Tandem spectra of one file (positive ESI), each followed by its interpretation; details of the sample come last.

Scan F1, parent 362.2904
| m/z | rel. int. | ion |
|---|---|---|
| 67.055 | 29 | C5H7+ |
| 71.086 | 22 | C5H11+ |
| 81.070 | 24 | C6H9+ |
| 83.086 | 15 | C6H11+ |
| 93.070 | 18 | C7H9+ |
| 95.086 | 19 | C7H11+ |
| 97.101 | 19 | C7H13+ |
| 99.080 | 21 | C6H11O+ |
| 107.086 | 19 | C8H11+ |
| 109.101 | 59 | C8H13+ |
| 119.086 | 12 | C9H11+ |
| 125.096 | 28 | C8H13O+ |
| 135.117 | 13 | C10H15+ |
| 149.133 | 21 | C11H17+ |
| 155.107 | 38 | C9H15O2+ |
| 173.117 | 100 | C9H17O3+ loss of C10H23NO2 |
| 187.133 | 53 | C10H19O3+ loss of C9H21NO2 |
| 195.138 | 29 | C12H19O2+ loss of C7H21NO3 |
| 203.128 | 27 | C10H19O4+ loss of C9H21NO |
| 235.094 | 19 |  |
| 277.216 | 41 | C18H29O2+ loss of CH11NO3 |
| 309.241 | 13 | C19H33O3+ loss of 2 H2O + NH3 |
Result: Ion C19H40NO5+, likely [M+NH4]+ of C19H36O5; structure open. Confidence 0.98. Eluted at 213 s.

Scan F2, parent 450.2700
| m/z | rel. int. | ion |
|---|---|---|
| 59.050 | 8 | C3H7O+ |
| 69.034 | 81 | C4H5O+ |
| 83.049 | 87 | C5H7O+ |
| 87.044 | 13 | C4H7O2+ |
| 88.093 | 9 |  |
| 101.060 | 53 | C5H9O2+ |
| 107.086 | 8 | C8H11+ |
| 115.075 | 13 | C6H11O2+ |
| 119.070 | 12 | C5H11O3+ |
| 133.065 | 100 | C9H9O+ |
| 134.068 | 74 |  |
| 136.053 | 10 |  |
| 138.877 | 9 |  |
| 140.068 | 10 |  |
| 169.086 | 21 | C9H13O3+ |
| 187.096 | 12 | C9H15O4+ |
| 201.112 | 11 | C10H17O4+ |
| 202.050 | 36 | C11H8NO3+ |
| 299.757 | 11 |  |
Result: Ion formula probably C21H40NO9+. Confidence 0.76. Eluted at 213 s.

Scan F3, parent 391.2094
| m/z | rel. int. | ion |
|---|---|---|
| 57.070 | 12 | C4H9+ |
| 71.086 | 17 | C5H11+ |
| 149.024 | 100 | C8H5O3+ |
| 167.034 | 10 | C8H7O4+ |
| 391.207 | 25 | C22H31O6+ precursor |
Result: Ion formula probably C22H31O6+. This scan alone may not settle the call. Confidence 0.82. Eluted at 214 s.

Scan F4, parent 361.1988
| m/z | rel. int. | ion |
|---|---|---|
| 67.055 | 2 | C5H7+ |
| 81.070 | 2 | C6H9+ |
| 95.086 | 2 | C7H11+ |
| 109.101 | 3 | C8H13+ |
| 125.096 | 2 | C8H13O+ |
| 155.107 | 2 | C9H15O2+ |
| 173.117 | 5 | C9H17O3+ loss of C10H13NaO2 |
| 187.133 | 3 | C10H19O3+ loss of C9H11NaO2 |
| 203.128 | 2 | C10H19O4+ loss of C9H11NaO |
| 231.100 | 15 | C12H16NaO3+ loss of C7H14O2 |
| 235.094 | 38 | C11H16NaO4+ loss of C8H14O |
| 236.097 | 2 |  |
| 277.216 | 3 | C18H29O2+ loss of CHNaO3 |
| 343.189 | 2 | C19H28NaO4+ loss of H2O |
| 361.199 | 100 | C19H30NaO5+ precursor |
Result: Ion formula probably C19H30NaO5+. Another ion of the same compound would help confirm this. Confidence 0.83. Eluted at 215 s.

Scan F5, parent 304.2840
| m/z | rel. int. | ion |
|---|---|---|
| 56.050 | 8 | C3H6N+ |
| 57.070 | 23 | C4H9+ |
| 58.066 | 9 | C3H8N+ |
| 68.050 | 1 |  |
| 71.086 | 21 | C5H11+ |
| 74.060 | 14 | C3H8NO+ |
| 85.101 | 12 | C6H13+ |
| 86.060 | 3 | C4H8NO+ |
| 88.076 | 16 | C4H10NO+ |
| 91.054 | 4 | C7H7+ |
| 104.070 | 1 | C4H10NO2+ |
| 118.086 | 5 | C5H12NO2+ loss of C12H26O |
| 122.081 | 32 | C4H12NO3+ loss of C13H26 |
| 212.237 | 2 | C14H30N+ loss of C3H8O3 |
| 226.181 | 4 |  |
| 227.184 | 2 |  |
| 256.263 | 9 | C16H34NO+ loss of CH4O2 |
| 304.284 | 100 | C17H38NO3+ precursor |
Result: Ion C17H38NO3+, likely [M+H]+ of C17H37NO3; structure open. Confidence 0.83. Eluted at 215 s.
Chance of each structure for C17H37NO3 [M+H]+: N,N-bis(2-hydroxyethyl)tridecan-1-amine oxide, CCCCCCCCCCCCC[N+]([O-])(CCO)CCO, p=0.49 | none of these, p=0.51

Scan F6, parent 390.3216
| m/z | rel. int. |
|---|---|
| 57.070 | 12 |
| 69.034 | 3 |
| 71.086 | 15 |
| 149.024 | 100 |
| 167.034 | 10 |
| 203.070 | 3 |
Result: Ion C21H44NO5+, likely [M+NH4]+ of C21H40O5; structure open. Eluted at 215 s.

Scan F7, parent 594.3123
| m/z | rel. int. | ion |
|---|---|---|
| 59.050 | 4 | C3H7O+ |
| 69.034 | 100 | C4H5O+ |
| 87.045 | 17 | C4H7O2+ |
| 89.060 | 13 | C4H9O2+ |
| 101.060 | 16 | C5H9O2+ |
| 107.049 | 4 |  |
| 133.087 | 6 | C6H13O3+ |
| 151.076 | 4 |  |
| 155.070 | 43 | C8H11O3+ |
| 171.040 | 5 |  |
| 173.081 | 6 | C8H13O4+ |
| 177.113 | 4 | C8H17O4+ |
| 179.070 | 6 | C10H11O3+ |
| 187.098 | 5 |  |
| 205.108 | 4 |  |
| 241.108 | 4 |  |
| 245.077 | 4 |  |
| 259.118 | 12 | C12H19O6+ |
| 345.160 | 4 |  |
| 492.404 | 4 |  |
| 538.215 | 4 |  |
| 553.856 | 4 |  |
Result: Ion C27H48NO13+, likely [M+NH4]+ of C27H44O13; structure open. Confidence 0.73. Eluted at 219 s.
Chance of each structure for C27H44O13 [M+NH4]+: CC(O)CC(=O)OC(C)CC(=O)OC(C)CC(=O)OC(C)CC(=O)OC(C)CC(=O)OC(C)CC(=O)OC(C)C (in silico), p=0.12 | CCOC(=O)CC(C)OC(=O)CC(C)OC(=O)CC(C)OC(=O)CC(C)OC(=O)CC(C)OC(=O)CC(C)OC (in silico), p=0.07 | none of these, p=0.81

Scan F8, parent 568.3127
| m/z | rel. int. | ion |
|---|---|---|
| 67.055 | 13 | C5H7+ |
| 69.034 | 100 | C4H5O+ |
| 69.070 | 7 | C5H9+ |
| 70.037 | 22 |  |
| 79.054 | 14 | C6H7+ |
| 81.070 | 9 | C6H9+ |
| 83.049 | 6 | C5H7O+ |
| 87.044 | 11 | C4H7O2+ |
| 93.070 | 14 | C7H9+ |
| 95.086 | 38 | C7H11+ |
| 101.060 | 6 | C5H9O2+ |
| 107.049 | 15 | C7H7O+ |
| 113.096 | 20 | C7H13O+ |
| 121.102 | 11 | C9H13+ |
| 125.060 | 4 | C7H9O2+ |
| 135.044 | 12 | C8H7O2+ |
| 139.112 | 15 | C9H15O+ |
| 153.055 | 5 | C8H9O3+ |
| 155.070 | 25 | C8H11O3+ |
| 156.074 | 12 |  |
| 157.123 | 8 | C9H17O2+ |
| 227.091 | 12 | C11H15O5+ |
Result: Ion formula probably C29H46NO10+. Confidence 0.65. Eluted at 219 s.

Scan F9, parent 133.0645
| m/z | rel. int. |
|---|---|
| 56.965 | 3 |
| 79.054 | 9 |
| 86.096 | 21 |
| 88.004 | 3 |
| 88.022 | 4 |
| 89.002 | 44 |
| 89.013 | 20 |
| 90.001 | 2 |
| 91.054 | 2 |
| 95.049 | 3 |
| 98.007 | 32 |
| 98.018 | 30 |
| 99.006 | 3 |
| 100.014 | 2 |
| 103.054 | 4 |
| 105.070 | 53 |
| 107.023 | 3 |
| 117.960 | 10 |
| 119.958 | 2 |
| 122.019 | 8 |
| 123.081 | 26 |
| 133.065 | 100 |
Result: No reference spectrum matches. No formula scored well. Neutral losses: CO to 105.070. By mass alone: 105.070 C8H9+, 103.054 C8H7+, 86.096 C5H12N+, 79.054 C6H7+. Commonly read as 86.096 (leucine or isoleucine immonium), though other structures fit. Eluted at 220 s.

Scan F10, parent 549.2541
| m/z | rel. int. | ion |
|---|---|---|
| 69.034 | 100 | C4H5O+ |
| 87.044 | 11 | C4H7O2+ |
| 101.060 | 4 | C5H9O2+ |
| 119.070 | 3 |  |
| 155.070 | 24 | C8H11O3+ |
| 173.081 | 5 | C8H13O4+ |
| 259.118 | 3 |  |
Result: Ion formula probably C25H41O13+. Confidence 0.80. Eluted at 220 s.

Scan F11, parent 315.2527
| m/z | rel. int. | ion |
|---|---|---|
| 55.055 | 12 | C4H7+ |
| 67.055 | 49 | C5H7+ |
| 69.070 | 27 | C5H9+ |
| 79.054 | 12 | C6H7+ |
| 81.070 | 95 | C6H9+ |
| 83.086 | 23 | C6H11+ |
| 93.070 | 17 | C7H9+ |
| 95.086 | 100 | C7H11+ |
| 97.101 | 18 | C7H13+ |
| 107.086 | 19 | C8H11+ |
| 109.101 | 65 | C8H13+ |
| 119.086 | 15 | C9H11+ loss of C9H24O4 |
| 121.101 | 32 | C9H13+ loss of C9H22O4 |
| 123.117 | 37 | C9H15+ loss of C9H20O4 |
| 133.101 | 16 | C10H13+ loss of C8H22O4 |
| 135.117 | 27 | C10H15+ loss of C8H20O4 |
| 137.133 | 14 | C10H17+ loss of C8H18O4 |
| 147.117 | 17 | C11H15+ loss of C7H20O4 |
| 161.133 | 19 | C12H17+ loss of C6H18O4 |
| 243.211 | 13 | C18H27+ loss of H8O4 |
| 261.221 | 32 | C18H29O+ loss of 3 H2O |
| 279.231 | 79 | C18H31O2+ loss of 2 H2O |
Result: Tentatively the lipid FA 18:1;O2 (C18H34O4, [M+H]+). Confidence 0.54. Eluted at 222 s.

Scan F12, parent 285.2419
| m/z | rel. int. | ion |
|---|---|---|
| 55.055 | 42 | C4H7+ |
| 57.070 | 22 | C4H9+ |
| 67.055 | 45 | C5H7+ |
| 69.070 | 100 | C5H9+ |
| 81.070 | 89 | C6H9+ |
| 83.086 | 83 | C6H11+ |
| 93.070 | 32 | C7H9+ loss of C10H24O3 |
| 95.086 | 95 | C7H11+ loss of C10H22O3 |
| 97.065 | 20 | C6H9O+ loss of C11H24O2 |
| 97.101 | 91 | C7H13+ loss of C10H20O3 |
| 107.086 | 29 | C8H11+ loss of C9H22O3 |
| 109.101 | 52 | C8H13+ loss of C9H20O3 |
| 111.117 | 29 | C8H15+ loss of C9H18O3 |
| 119.086 | 28 | C9H11+ loss of C8H22O3 |
| 121.101 | 63 | C9H13+ loss of C8H20O3 |
| 123.117 | 23 | C9H15+ loss of C8H18O3 |
| 133.101 | 42 | C10H13+ loss of C7H20O3 |
| 135.117 | 68 | C10H15+ loss of C7H18O3 |
| 147.117 | 36 | C11H15+ loss of C6H18O3 |
| 161.133 | 37 |  |
| 217.195 | 71 | C16H25+ loss of CH8O3 |
| 235.206 | 50 | C16H27O+ loss of CH6O2 |
Result: The ion is C17H33O3+. Confidence 1.00. Eluted at 223 s.

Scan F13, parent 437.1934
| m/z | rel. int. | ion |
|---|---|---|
| 69.034 | 1 | C4H5O+ |
| 83.050 | 1 | C5H7O+ |
| 115.076 | 5 | C6H11O2+ |
| 276.877 | 1 |  |
| 437.194 | 100 | C24H30NaO6+ precursor |
Result: Ion C24H30NaO6+, likely [M+Na]+ of C24H30O6; structure open. This scan alone may not settle the call. Confidence 0.71. Eluted at 223 s.
Chance of each structure for C24H30O6 [M+Na]+: Eplerenone, COC(=O)C1CC2=CC(=O)CCC2(C)C23OC2CC2(C)C(CCC24CCC(=O)O4)C13, p=0.24 | Dimethyldibenzylidene sorbitol, Cc1ccc(C2OC3COC(c4ccc(C)c(C)c4)OC3C(C(O)CO)O2)cc1C, p=0.04 | none of these, p=0.72

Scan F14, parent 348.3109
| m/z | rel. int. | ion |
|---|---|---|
| 58.066 | 7 | C3H8N+ |
| 67.055 | 7 | C5H7+ |
| 69.070 | 4 | C5H9+ |
| 74.060 | 6 | C3H8NO+ |
| 81.070 | 9 | C6H9+ |
| 86.060 | 4 | C4H8NO+ |
| 88.076 | 9 | C4H10NO+ |
| 95.086 | 4 | C7H11+ |
| 105.070 | 7 | C8H9+ |
| 109.101 | 7 | C8H13+ |
| 117.070 | 7 | C9H9+ |
| 131.086 | 9 | C10H11+ |
| 159.118 | 6 | C12H15+ loss of C7H27NO4 |
| 173.133 | 11 | C13H17+ loss of C6H25NO4 |
| 187.112 | 6 |  |
| 215.179 | 9 |  |
| 229.195 | 9 |  |
| 239.179 | 6 |  |
| 256.263 | 33 | C16H34NO+ loss of C3H8O3 |
| 257.189 | 13 |  |
| 300.288 | 12 |  |
| 348.312 | 100 | C19H42NO4+ precursor |
Result: Ion formula probably C19H42NO4+. This scan alone may not settle the call. Confidence 0.76. Eluted at 223 s.

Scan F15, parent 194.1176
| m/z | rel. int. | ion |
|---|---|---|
| 58.066 | 16 | C3H8N+ loss of C8H8O2 |
| 89.060 | 3 |  |
| 107.049 | 3 | C7H7O+ loss of C4H9NO |
| 135.044 | 53 | C8H7O2+ loss of C3H9N |
| 136.048 | 2 |  |
| 194.118 | 100 | C11H16NO2+ precursor |
Result: Ion C11H16NO2+, likely [M]+ of C11H16NO2; structure open. Confidence 0.88. Eluted at 224 s.
Chance of each structure for C11H16NO2 [M]+: (4-carboxyphenyl)methyl-trimethylazanium, C[N+](C)(C)Cc1ccc(C(=O)O)cc1, p=0.57 | (3-carboxyphenyl)methyl-trimethylazanium, C[N+](C)(C)Cc1cccc(C(=O)O)c1, p=0.06 | none of these, p=0.37

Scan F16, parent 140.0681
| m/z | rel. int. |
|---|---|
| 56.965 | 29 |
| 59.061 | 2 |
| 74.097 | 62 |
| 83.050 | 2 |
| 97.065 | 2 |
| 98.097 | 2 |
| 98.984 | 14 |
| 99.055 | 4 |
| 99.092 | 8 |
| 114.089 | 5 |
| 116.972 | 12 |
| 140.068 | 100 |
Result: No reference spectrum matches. No formula scored well. By mass alone: 99.055 C4H7N2O+. Eluted at 224 s.

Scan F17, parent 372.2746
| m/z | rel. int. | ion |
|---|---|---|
| 67.055 | 8 | C5H7+ |
| 71.086 | 12 | C5H11+ |
| 73.029 | 7 | C3H5O2+ |
| 79.055 | 6 | C6H7+ |
| 81.070 | 14 | C6H9+ |
| 89.060 | 17 |  |
| 91.054 | 18 | C7H7+ |
| 93.070 | 7 | C7H9+ |
| 95.086 | 9 | C7H11+ |
| 99.080 | 7 | C6H11O+ |
| 105.070 | 6 | C8H9+ |
| 107.049 | 13 | C7H7O+ |
| 107.085 | 5 | C8H11+ |
| 119.086 | 5 | C9H11+ |
| 121.065 | 6 | C8H9O+ |
| 123.080 | 8 | C8H11O+ |
| 131.086 | 7 | C10H11+ |
| 133.086 | 15 |  |
| 145.102 | 8 | C11H13+ |
| 151.075 | 22 | C9H11O2+ |
| 331.094 | 100 |  |
| 332.099 | 6 |  |
Result: Ion formula probably C20H38NO5+. Confidence 0.69. Eluted at 225 s.

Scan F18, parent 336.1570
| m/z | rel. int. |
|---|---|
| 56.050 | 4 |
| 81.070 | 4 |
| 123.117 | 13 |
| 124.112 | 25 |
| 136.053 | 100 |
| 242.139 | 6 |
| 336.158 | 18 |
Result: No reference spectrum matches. Ranked ion formulas (unconfirmed): C14H27NO6P+, score 0.61. The first would be C14H26NO6P as [M+H]+. Under C14H27NO6P+: main product ions: 124.112 C8H14N+, 123.117 C9H15+, 81.070 C6H9+, 56.050 C3H6N+. Eluted at 225 s.

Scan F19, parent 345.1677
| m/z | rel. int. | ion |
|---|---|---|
| 55.055 | 10 | C4H7+ |
| 69.071 | 7 | C5H9+ |
| 79.055 | 7 | C6H7+ |
| 81.070 | 24 | C6H9+ |
| 83.050 | 9 | C5H7O+ |
| 85.065 | 6 | C5H9O+ |
| 89.060 | 18 |  |
| 93.070 | 9 | C7H9+ |
| 95.086 | 26 | C7H11+ |
| 97.101 | 7 | C7H13+ |
| 101.060 | 17 | C5H9O2+ |
| 105.070 | 7 | C8H9+ |
| 107.086 | 6 | C8H11+ |
| 109.101 | 9 | C8H13+ |
| 111.045 | 20 | C6H7O2+ |
| 121.102 | 10 | C9H13+ |
| 129.055 | 10 | C6H9O3+ |
| 133.087 | 6 |  |
| 165.128 | 7 | C11H17O+ loss of C9H8O4 |
| 185.117 | 6 | C10H17O3+ loss of C10H8O2 |
| 294.217 | 8 |  |
| 345.169 | 100 | C20H25O5+ precursor |
Result: Ion formula probably C20H25O5+. Another ion of the same compound would help confirm this. Confidence 0.75. Eluted at 227 s.

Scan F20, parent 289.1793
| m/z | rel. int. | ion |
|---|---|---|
| 57.034 | 26 | C3H5O+ |
| 71.086 | 36 | C5H11+ |
| 88.076 | 39 |  |
| 90.977 | 27 |  |
| 91.054 | 13 | C7H7+ loss of C11H18O3 |
| 105.070 | 12 | C8H9+ loss of C10H16O3 |
| 106.086 | 48 |  |
| 117.070 | 21 | C9H9+ loss of C9H16O3 |
| 129.070 | 30 | C10H9+ loss of C8H16O3 |
| 143.086 | 20 | C11H11+ loss of C7H14O3 |
| 145.101 | 23 | C11H13+ loss of C7H12O3 |
| 169.101 | 20 | C13H13+ loss of C5H12O3 |
| 171.117 | 31 | C13H15+ loss of C5H10O3 |
| 173.096 | 27 | C12H13O+ loss of C6H12O2 |
| 181.101 | 35 |  |
| 183.117 | 20 | C14H15+ loss of C4H10O3 |
| 187.112 | 20 | C13H15O+ loss of C5H10O2 |
| 199.112 | 26 | C14H15O+ loss of C4H10O2 |
| 215.143 | 21 | C15H19O+ loss of C3H6O2 |
| 235.148 | 20 | C18H19+ loss of 3 H2O |
| 271.169 | 42 | C18H23O2+ loss of H2O |
| 289.179 | 100 | C18H25O3+ precursor |
Result: The ion is C18H25O3+. Confidence 0.95. Eluted at 228 s.

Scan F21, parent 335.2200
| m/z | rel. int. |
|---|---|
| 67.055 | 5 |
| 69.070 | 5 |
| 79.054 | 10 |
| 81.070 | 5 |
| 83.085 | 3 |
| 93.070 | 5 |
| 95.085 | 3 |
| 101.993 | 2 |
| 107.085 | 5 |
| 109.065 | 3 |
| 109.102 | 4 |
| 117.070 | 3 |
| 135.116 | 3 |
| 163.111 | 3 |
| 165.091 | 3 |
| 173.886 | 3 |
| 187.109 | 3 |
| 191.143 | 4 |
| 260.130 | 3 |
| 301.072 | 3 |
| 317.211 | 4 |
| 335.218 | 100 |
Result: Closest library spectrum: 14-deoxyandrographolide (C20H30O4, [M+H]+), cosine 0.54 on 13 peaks; too weak to name it. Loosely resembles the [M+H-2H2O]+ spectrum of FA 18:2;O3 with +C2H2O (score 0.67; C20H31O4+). Ranked ion formulas (unconfirmed): C20H31O4+, score 0.88. Under C20H31O4+: fragments: 317.211 C20H29O3+, 191.143 C13H19O+, 165.091 C10H13O2+, 163.111 C11H15O+, 135.116 C10H15+, 117.070 C9H9+, 109.102 C8H13+, 109.065 C7H9O+, 107.085 C8H11+, 95.085 C7H11+, 93.070 C7H9+, 83.085 C6H11+, 81.070 C6H9+, 79.054 C6H7+, 69.070 C5H9+, 67.055 C5H7+. Neutral losses: H2O to 317.211. Eluted at 229 s.

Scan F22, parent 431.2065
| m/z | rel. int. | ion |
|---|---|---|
| 69.034 | 8 | C4H5O+ |
| 107.086 | 10 | C8H11+ |
| 111.044 | 3 |  |
| 119.086 | 100 | C9H11+ |
| 129.055 | 5 | C6H9O3+ |
| 133.065 | 35 | C9H9O+ |
| 135.080 | 38 | C9H11O+ |
| 147.065 | 4 |  |
Result: Ion formula probably C24H31O7+. Confidence 0.58. Eluted at 230 s.

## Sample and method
Source given for the study: environmental samples
Instrument: Q Exactive
Preparation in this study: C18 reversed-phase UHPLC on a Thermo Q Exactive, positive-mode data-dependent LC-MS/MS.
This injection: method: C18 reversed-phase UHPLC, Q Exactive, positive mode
Title: EMP 500 Metabolomics
